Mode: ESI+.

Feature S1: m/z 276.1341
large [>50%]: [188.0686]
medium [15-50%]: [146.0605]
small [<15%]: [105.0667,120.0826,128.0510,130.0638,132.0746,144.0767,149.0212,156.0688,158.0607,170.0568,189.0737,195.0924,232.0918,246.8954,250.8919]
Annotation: Ion formula C14H18N3O3+; adduct and structure open. Some main peaks are unassigned, so the spectrum may be mixed. Eluted at 1.9 min.

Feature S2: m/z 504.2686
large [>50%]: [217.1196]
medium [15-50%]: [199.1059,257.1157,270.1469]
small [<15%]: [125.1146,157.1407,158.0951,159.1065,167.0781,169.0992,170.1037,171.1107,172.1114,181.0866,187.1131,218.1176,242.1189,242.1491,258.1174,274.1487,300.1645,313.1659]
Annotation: Low-mass fragments fit 172.1114 C12H14N+. Eluted at 0.8 min.

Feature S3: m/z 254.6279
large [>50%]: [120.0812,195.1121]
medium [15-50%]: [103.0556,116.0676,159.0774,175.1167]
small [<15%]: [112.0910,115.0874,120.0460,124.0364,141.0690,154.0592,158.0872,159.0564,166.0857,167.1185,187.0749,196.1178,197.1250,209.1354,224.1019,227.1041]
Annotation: No confident match or formula. Eluted at 0.6 min.

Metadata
Source given for the study: animalia
Mass spectrometer: maXis
Preparation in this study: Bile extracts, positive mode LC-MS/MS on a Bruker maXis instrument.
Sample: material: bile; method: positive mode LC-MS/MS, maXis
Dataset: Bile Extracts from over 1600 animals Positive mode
Keywords: Bile Acids, Animals, Bile Salts
MassIVE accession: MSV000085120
